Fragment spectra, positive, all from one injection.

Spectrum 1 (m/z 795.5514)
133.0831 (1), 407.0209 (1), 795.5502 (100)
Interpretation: Tentative composition C39H80NaO14+. Another ion of the same compound would help confirm this. Observed at 436 s.

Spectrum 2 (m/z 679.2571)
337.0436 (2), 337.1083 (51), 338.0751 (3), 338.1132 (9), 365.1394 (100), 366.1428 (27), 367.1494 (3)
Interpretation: Ranked ion formulas (unconfirmed): C33H43O15+ (score 0.28, explains 100%). Observed at 496 s.

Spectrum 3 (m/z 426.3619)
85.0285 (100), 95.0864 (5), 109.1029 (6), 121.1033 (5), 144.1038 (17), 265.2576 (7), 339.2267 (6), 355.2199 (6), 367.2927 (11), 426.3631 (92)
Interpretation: Composition C25H48NO4+; not identified further. Class: Fatty Acyls. This scan alone may not settle the call. Observed at 442 s.
Assigned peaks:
  85.0285 C4H5O2+
  95.0864 C7H11+
  109.1029 C8H13+
  121.1033 C9H13+
  144.1038 C7H14NO2+
  426.3631 C25H48NO4+ (precursor)

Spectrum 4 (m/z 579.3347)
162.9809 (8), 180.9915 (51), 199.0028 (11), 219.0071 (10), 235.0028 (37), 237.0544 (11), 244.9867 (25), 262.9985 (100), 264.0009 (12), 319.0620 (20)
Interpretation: Tentative composition C28H52O10P+. This scan alone may not settle the call. Observed at 496 s.

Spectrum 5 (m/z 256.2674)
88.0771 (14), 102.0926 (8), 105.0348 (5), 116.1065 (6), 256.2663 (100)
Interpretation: Tentatively Palmitamide, CCCCCCCCCCCCCCCC(N)=O or a related isomer (C16H33NO, [M+H]+). Class: Fatty Acyls. Observed at 468 s.
Assigned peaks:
  88.0771 C4H10NO+
  102.0926 C5H12NO+
  116.1065 C6H14NO+
  256.2663 C16H34NO+ (precursor)
Possible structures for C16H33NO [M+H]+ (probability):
  48% Palmitamide, CCCCCCCCCCCCCCCC(N)=O
  5% N-methylpentadecanamide, CCCCCCCCCCCCCCC(=O)NC
  47% something else

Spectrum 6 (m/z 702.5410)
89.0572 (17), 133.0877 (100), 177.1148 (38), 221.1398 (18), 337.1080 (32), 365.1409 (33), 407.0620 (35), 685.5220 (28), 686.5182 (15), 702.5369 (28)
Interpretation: Tentative composition C35H76NO12+. Observed at 437 s.

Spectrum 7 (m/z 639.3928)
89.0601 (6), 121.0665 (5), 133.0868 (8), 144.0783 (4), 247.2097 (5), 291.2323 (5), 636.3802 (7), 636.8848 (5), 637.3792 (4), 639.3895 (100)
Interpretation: Fragments with one fitting formula: 89.0601 C4H9O2+. Observed at 419 s.

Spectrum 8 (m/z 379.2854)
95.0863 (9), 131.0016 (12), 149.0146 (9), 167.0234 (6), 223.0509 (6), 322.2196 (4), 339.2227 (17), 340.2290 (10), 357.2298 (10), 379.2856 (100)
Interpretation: Tentative composition C23H39O4+. This scan alone may not settle the call. Observed at 486 s.

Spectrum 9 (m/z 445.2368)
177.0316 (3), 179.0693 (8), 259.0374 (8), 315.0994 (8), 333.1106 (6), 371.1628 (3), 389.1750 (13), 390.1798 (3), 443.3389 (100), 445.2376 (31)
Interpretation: Tentative composition C20H39NaO7P+. Some main peaks are unassigned, so the spectrum may be mixed. Observed at 449 s.

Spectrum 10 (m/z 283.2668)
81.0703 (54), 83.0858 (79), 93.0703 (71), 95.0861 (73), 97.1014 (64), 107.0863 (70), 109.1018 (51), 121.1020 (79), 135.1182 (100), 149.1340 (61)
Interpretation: Likely formula C18H34O2 ([M+H]+, ion C18H35O2+). Class: Fatty Acyls. Observed at 431 s.
Assigned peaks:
  81.0703 C6H9+
  83.0858 C6H11+
  93.0703 C7H9+
  95.0861 C7H11+
  97.1014 C7H13+
  107.0863 C8H11+
  109.1018 C8H13+
  121.1020 C9H13+
  135.1182 C10H15+
  149.1340 C11H17+

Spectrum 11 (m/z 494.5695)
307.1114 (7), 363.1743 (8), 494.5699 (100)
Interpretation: Tentative composition C34H72N+. This scan alone may not settle the call. Observed at 505 s.

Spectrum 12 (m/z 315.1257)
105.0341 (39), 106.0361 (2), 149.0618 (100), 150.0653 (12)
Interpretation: [M+H]+ of C18H18O5; probably Diethylene glycol dibenzoate, O=C(OCCOCCOC(=O)c1ccccc1)c1ccccc1 or a near isomer. Observed at 465 s.
Assigned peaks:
  105.0341 C7H5O+
  149.0618 C9H9O2+
Possible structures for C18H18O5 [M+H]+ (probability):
  45% Diethylene glycol dibenzoate, O=C(OCCOCCOC(=O)c1ccccc1)c1ccccc1
  55% something else

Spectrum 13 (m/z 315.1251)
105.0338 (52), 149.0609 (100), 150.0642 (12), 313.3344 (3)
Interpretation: [M+H]+ of C18H18O5; probably Diethylene glycol dibenzoate, O=C(OCCOCCOC(=O)c1ccccc1)c1ccccc1 or a near isomer. Observed at 536 s.
Assigned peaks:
  105.0338 C7H5O+
  149.0609 C9H9O2+
Possible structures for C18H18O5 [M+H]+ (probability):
  45% Diethylene glycol dibenzoate, O=C(OCCOCCOC(=O)c1ccccc1)c1ccccc1
  55% something else

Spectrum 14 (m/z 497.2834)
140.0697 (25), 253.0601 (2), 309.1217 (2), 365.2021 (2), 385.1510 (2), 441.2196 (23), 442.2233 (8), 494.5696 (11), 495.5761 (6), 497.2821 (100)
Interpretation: Likely formula C24H40N4O5S ([M+H]+, ion C24H41N4O5S+). This scan alone may not settle the call. Observed at 487 s.
Assigned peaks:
  385.1510 C16H25N4O5S+
  441.2196 C20H33N4O5S+ (loss of C4H8)
  497.2821 C24H41N4O5S+ (precursor)
Possible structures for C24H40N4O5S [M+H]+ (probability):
  35% Cc1c(C)c(S(=O)(=O)NC(N)=NCCCC(N)C(=O)OC(C)(C)C)c(C)c2c1OC(C)(C)CC2
  4% Cc1c(C)c(S(=O)(=O)NC(N)=NCCCCNC(=O)OC(C)(C)C)c(C)c2c1OC(C)(C)CC2
  61% something else

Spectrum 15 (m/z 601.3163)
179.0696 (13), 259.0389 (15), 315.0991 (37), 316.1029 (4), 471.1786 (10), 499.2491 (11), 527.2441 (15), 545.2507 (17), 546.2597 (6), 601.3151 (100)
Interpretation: Likely formula C28H51O10P ([M+Na]+, ion C28H51NaO10P+). This scan alone may not settle the call. Observed at 496 s.
Assigned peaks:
  471.1786 C20H33NaO9P+
  527.2441 C24H41NaO9P+ (loss of C4H10O)
  545.2507 C24H43NaO10P+ (loss of C4H8)
  601.3151 C28H51NaO10P+ (precursor)

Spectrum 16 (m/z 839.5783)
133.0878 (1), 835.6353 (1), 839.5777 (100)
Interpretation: Tentative composition C41H84NaO15+. This scan alone may not settle the call. Observed at 445 s.
Assigned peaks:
  133.0878 C6H13O3+
  839.5777 C41H84NaO15+ (precursor)
Possible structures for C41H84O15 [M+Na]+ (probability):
  29% CCCCCCCCCCCCCOCCOCCOCCOCCOCCOCCOCCOCCOCCOCCOCCOCCOCCOCCO
  3% CC(C)CCCCCCCCCCOCCOCCOCCOCCOCCOCCOCCOCCOCCOCCOCCOCCOCCOCCO
  68% something else

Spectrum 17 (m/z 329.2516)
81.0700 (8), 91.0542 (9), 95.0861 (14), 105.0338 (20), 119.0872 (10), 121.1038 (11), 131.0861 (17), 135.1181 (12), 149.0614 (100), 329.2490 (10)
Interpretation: Likely formula C22H32O2 ([M+H]+, ion C22H33O2+). This scan alone may not settle the call. Observed at 477 s.
Assigned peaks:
  81.0700 C6H9+
  91.0542 C7H7+
  95.0861 C7H11+
  105.0338 C7H5O+
  119.0872 C9H11+
  131.0861 C10H11+
  135.1181 C10H15+
  149.0614 C9H9O2+
  329.2490 C22H33O2+ (precursor)

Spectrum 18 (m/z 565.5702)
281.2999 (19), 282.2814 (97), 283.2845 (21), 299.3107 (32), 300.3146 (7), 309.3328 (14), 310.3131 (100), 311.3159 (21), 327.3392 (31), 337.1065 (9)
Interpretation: Tentatively N-[2-(hexadecanoylamino)ethyl]octadecanamide, CCCCCCCCCCCCCCCCCC(=O)NCCNC(=O)CCCCCCCCCCCCCCC or a related isomer (C36H72N2O2, [M+H]+). This scan alone may not settle the call. Observed at 562 s.
Assigned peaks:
  282.2814 C18H36NO+
  310.3131 C20H40NO+
  327.3392 C20H43N2O+
Possible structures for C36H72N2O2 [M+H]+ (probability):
  67% N-[2-(hexadecanoylamino)ethyl]octadecanamide, CCCCCCCCCCCCCCCCCC(=O)NCCNC(=O)CCCCCCCCCCCCCCC
  33% something else

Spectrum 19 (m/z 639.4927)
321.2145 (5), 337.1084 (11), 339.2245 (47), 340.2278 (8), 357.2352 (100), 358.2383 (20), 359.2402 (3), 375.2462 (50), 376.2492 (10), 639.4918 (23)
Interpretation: Tentative composition C36H67N2O7+. This spectrum alone may not be enough to confirm it. Observed at 432 s.

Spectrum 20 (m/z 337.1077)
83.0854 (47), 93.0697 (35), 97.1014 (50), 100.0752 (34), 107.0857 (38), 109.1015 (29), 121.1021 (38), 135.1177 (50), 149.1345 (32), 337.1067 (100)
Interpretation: Tentative composition C18H18NaO5+. This scan alone may not settle the call. Observed at 553 s.
Assigned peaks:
  83.0854 C6H11+
  93.0697 C7H9+
  97.1014 C7H13+
  107.0857 C8H11+
  109.1015 C8H13+
  121.1021 C9H13+
  135.1177 C10H15+
  337.1067 C18H18NaO5+ (precursor)

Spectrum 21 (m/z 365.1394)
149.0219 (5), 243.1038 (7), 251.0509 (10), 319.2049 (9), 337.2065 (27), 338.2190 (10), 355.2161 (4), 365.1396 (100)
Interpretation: Tentative composition C20H22NaO5+. This scan alone may not settle the call. Observed at 486 s.

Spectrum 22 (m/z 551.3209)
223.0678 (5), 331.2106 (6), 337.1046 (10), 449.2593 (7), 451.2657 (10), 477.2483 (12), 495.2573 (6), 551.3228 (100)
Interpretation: Likely formula C28H48O9 ([M+Na]+, ion C28H48NaO9+). Another ion of the same compound would help confirm this. Observed at 506 s.
Assigned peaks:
  449.2593 C25H37O7+
  477.2483 C24H38NaO8+ (loss of C4H10O)
  495.2573 C24H40NaO9+ (loss of C4H8)
  551.3228 C28H48NaO9+ (precursor)

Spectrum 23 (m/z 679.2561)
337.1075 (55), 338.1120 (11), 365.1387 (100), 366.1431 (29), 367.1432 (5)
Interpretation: Ranked ion formulas (unconfirmed): C33H43O15+ (score 0.22, explains 100%); C31H44NaO15+ (score 0.10, explains 100%); C40H39O10+ (score 0.10, explains 100%). Observed at 529 s.

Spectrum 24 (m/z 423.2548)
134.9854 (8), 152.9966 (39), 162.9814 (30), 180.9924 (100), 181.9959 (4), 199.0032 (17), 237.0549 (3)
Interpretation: Tentatively dibutyl 2-dibutoxyphosphorylbutanedioate, CCCCOC(=O)CC(C(=O)OCCCC)P(=O)(OCCCC)OCCCC (C20H39O7P, [M+H]+). This scan alone may not settle the call. Observed at 450 s.
Assigned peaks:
  134.9854 C3H4O4P+
  152.9966 C3H6O5P+
  162.9814 C4H4O5P+
  180.9924 C4H6O6P+
Possible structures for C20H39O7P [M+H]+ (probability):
  56% dibutyl 2-dibutoxyphosphorylbutanedioate, CCCCOC(=O)CC(C(=O)OCCCC)P(=O)(OCCCC)OCCCC
  44% something else

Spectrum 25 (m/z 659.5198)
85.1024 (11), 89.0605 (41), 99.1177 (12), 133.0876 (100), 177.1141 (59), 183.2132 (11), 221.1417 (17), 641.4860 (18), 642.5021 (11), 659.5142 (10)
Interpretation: Tentative composition C33H72NO11+. What was isolated is the M+1 isotope of that ion. Observed at 447 s.

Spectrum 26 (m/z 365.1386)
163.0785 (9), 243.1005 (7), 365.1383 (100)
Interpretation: Tentative composition C20H22NaO5+. This scan alone may not settle the call. Observed at 550 s.

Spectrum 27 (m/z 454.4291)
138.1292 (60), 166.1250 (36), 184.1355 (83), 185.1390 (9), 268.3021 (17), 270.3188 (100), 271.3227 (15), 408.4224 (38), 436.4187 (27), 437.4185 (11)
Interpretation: Tentatively 10-(octadecylamino)-10-oxodecanoic acid, CCCCCCCCCCCCCCCCCCNC(=O)CCCCCCCCC(=O)O or a related isomer (C28H55NO3, [M+H]+). Class: Fatty Acyls. Observed at 553 s.
Assigned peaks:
  138.1292 C9H16N+
  166.1250 C10H16NO+
  184.1355 C10H18NO2+
  268.3021 C18H38N+
  270.3188 C18H40N+
  408.4224 C27H54NO+ (loss of CH2O2)
  436.4187 C28H54NO2+ (loss of H2O)
Possible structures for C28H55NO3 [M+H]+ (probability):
  69% 10-(octadecylamino)-10-oxodecanoic acid, CCCCCCCCCCCCCCCCCCNC(=O)CCCCCCCCC(=O)O
  31% something else

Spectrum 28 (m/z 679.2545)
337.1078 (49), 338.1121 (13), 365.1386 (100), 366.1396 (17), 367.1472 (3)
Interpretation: Ranked ion formulas (unconfirmed): C40H39O10+ (score 0.16, explains 100%). Observed at 560 s.

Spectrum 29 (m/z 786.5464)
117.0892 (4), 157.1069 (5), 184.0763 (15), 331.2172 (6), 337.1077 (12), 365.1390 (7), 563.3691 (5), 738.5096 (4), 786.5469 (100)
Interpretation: Tentative composition C44H78NNaO7P+. Another ion of the same compound would help confirm this. Observed at 579 s.

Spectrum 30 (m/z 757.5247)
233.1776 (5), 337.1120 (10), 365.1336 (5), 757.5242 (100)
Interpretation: Tentative composition C42H75N2NaO6P+. Another ion of the same compound would help confirm this. Observed at 568 s.

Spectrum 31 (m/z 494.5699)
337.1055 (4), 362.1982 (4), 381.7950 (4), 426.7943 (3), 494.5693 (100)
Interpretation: Composition C34H72N+; not identified further. This scan alone may not settle the call. Observed at 558 s.

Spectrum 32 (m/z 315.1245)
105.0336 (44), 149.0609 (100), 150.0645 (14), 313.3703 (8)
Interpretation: [M+H]+ of C18H18O5; probably Diethylene glycol dibenzoate, O=C(OCCOCCOC(=O)c1ccccc1)c1ccccc1 or a near isomer. Observed at 573 s.
Assigned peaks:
  105.0336 C7H5O+
  149.0609 C9H9O2+
Possible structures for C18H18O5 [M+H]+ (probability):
  45% Diethylene glycol dibenzoate, O=C(OCCOCCOC(=O)c1ccccc1)c1ccccc1
  55% something else

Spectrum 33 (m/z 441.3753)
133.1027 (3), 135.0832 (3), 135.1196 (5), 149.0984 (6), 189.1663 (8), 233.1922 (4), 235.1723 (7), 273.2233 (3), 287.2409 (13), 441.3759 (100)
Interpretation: Tentatively 11-oxo-alpha-amyrin, CC1CCC2(C)CCC3(C)C(=CC(=O)C4C5(C)CCC(O)C(C)(C)C5CCC43C)C2C1C (C30H48O2, [M+H]+). Class: Prenol lipids. Observed at 536 s.
Assigned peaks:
  133.1027 C10H13+
  149.0984 C10H13O+
  189.1663 C14H21+
  233.1922 C16H25O+
  235.1723 C15H23O2+
  273.2233 C19H29O+
  287.2409 C20H31O+
  441.3759 C30H49O2+ (precursor)
Possible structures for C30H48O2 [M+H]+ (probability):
  69% 11-oxo-alpha-amyrin, CC1CCC2(C)CCC3(C)C(=CC(=O)C4C5(C)CCC(O)C(C)(C)C5CCC43C)C2C1C
  16% 11-oxo-beta-amyrin, CC1(C)CCC2(C)CCC3(C)C(=CC(=O)C4C5(C)CCC(O)C(C)(C)C5CCC43C)C2C1
  15% something else

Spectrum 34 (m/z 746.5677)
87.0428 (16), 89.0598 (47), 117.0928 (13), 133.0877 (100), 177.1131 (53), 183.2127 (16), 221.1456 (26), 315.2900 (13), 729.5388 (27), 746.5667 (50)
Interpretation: Likely formula C37H76O13 ([M+NH4]+, ion C37H80NO13+). This scan alone may not settle the call. Observed at 440 s.
Assigned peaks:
  87.0428 C4H7O2+
  89.0598 C4H9O2+
  117.0928 C6H13O2+
  133.0877 C6H13O3+
  177.1131 C8H17O4+
  183.2127 C13H27+
  315.2900 C19H39O3+
  729.5388 C37H77O13+ (loss of NH3)
  746.5667 C37H80NO13+ (precursor)
Possible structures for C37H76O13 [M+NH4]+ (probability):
  32% CCCCCCCCCCCCCOCCOCCOCCOCCOCCOCCOCCOCCOCCOCCOCCOCCO
  68% something else

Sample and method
MS platform: maXis
This injection: run type: blank; method: C18 RP-UPLC maXis Impact positive mode
Tags: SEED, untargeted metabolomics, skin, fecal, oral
